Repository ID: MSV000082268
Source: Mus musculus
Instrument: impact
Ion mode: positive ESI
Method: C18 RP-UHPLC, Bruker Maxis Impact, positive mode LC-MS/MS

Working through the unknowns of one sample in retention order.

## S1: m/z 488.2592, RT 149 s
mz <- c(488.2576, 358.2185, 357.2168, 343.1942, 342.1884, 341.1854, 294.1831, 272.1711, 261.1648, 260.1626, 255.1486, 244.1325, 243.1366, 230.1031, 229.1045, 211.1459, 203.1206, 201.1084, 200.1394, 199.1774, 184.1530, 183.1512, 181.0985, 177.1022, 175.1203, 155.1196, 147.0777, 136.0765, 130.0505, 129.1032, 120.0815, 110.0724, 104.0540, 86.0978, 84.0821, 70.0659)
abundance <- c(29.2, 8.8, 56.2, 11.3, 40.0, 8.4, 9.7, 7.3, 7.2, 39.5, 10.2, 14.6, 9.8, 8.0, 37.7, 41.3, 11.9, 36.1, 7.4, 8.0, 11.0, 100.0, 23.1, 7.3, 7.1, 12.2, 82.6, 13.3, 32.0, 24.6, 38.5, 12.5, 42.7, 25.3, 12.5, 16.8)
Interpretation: By mass alone: 130.0505 C5H8NO3+, 70.0659 C4H8N+. Commonly read as 70.0659 (proline immonium), though other structures fit. Formula: undetermined. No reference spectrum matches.

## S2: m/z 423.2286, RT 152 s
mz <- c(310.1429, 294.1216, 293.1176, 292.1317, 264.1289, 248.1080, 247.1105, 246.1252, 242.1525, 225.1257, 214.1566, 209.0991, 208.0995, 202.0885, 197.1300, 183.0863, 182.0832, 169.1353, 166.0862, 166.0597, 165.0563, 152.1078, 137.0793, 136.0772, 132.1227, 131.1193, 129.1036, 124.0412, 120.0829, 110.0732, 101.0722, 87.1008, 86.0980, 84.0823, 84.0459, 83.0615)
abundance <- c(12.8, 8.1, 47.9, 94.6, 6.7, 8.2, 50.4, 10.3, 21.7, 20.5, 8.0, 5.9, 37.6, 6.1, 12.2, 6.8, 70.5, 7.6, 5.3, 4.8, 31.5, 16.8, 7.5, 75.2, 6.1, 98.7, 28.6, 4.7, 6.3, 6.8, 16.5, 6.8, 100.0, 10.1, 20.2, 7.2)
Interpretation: By mass alone: 152.1078 C9H14NO+, 101.0722 C4H9N2O+, 83.0615 C4H7N2+. Formula: undetermined. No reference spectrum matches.

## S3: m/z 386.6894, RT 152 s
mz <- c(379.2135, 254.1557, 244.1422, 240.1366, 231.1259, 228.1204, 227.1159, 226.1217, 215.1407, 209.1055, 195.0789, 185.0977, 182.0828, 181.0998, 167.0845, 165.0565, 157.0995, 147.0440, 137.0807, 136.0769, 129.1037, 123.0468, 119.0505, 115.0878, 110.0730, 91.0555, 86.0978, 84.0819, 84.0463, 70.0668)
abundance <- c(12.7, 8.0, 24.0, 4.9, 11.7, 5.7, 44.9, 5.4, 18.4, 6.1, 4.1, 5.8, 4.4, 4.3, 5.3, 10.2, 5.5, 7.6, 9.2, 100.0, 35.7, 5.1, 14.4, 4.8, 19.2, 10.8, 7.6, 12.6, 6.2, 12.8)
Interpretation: By mass alone: 84.0819 C5H10N+. Formula: undetermined. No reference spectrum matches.

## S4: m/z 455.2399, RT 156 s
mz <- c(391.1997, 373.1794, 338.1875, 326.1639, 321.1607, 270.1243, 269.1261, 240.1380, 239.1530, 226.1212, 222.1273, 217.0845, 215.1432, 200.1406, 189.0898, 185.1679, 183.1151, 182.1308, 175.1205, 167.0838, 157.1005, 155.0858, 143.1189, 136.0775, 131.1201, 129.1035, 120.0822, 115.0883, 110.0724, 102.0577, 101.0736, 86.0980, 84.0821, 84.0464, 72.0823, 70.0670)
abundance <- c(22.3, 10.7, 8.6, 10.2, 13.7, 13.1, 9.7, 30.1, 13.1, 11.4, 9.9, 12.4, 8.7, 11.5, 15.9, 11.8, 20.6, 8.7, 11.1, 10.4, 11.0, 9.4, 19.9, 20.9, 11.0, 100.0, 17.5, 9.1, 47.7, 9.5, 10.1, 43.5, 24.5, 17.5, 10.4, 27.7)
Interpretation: By mass alone: 155.0858 C12H11+, 143.1189 C7H15N2O+. Formula: undetermined. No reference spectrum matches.

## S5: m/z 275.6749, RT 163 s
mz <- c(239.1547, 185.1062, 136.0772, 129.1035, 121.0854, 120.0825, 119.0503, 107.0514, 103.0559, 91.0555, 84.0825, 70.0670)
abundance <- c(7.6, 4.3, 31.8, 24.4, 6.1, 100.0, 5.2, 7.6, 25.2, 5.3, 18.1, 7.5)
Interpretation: Formula: undetermined. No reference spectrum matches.

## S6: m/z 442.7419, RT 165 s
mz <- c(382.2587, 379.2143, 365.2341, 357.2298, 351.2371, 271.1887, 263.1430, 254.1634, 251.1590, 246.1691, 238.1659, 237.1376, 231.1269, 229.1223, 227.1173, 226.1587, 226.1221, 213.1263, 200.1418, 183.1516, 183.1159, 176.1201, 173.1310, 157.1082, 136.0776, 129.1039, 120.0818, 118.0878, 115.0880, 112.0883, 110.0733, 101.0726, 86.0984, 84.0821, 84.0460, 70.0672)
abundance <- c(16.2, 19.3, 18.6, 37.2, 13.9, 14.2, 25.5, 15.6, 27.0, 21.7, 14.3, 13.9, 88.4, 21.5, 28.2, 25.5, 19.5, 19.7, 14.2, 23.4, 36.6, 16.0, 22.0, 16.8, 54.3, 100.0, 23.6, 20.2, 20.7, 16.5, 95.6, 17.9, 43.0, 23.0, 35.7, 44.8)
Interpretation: By mass alone: 157.1082 C6H13N4O+. Formula: undetermined. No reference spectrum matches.

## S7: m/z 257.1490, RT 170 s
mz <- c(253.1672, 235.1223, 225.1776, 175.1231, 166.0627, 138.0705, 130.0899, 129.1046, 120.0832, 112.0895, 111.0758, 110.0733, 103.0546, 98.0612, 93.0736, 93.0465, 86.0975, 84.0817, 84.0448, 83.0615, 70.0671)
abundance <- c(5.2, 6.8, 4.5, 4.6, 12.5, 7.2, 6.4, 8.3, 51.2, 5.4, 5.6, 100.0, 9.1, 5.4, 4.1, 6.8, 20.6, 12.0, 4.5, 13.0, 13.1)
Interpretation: By mass alone: 98.0612 C5H8NO+, 86.0975 C5H12N+, 84.0817 C5H10N+, 83.0615 C4H7N2+. Commonly read as 86.0975 (leucine or isoleucine immonium), though other structures fit. Formula: undetermined. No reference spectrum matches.

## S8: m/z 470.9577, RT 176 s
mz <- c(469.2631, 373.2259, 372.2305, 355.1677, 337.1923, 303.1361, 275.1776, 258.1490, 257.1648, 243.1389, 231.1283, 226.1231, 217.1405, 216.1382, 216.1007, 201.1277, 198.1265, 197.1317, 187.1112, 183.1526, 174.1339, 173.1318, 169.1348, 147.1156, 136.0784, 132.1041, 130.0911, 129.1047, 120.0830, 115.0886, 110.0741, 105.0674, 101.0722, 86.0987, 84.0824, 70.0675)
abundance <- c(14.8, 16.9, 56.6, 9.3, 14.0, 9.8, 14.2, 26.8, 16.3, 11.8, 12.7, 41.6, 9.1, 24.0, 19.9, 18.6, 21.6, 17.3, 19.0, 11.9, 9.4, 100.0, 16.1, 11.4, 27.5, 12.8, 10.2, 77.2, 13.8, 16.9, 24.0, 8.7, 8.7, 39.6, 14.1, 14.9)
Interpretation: By mass alone: 169.1348 C9H17N2O+, 101.0722 C4H9N2O+. Formula: undetermined. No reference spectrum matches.
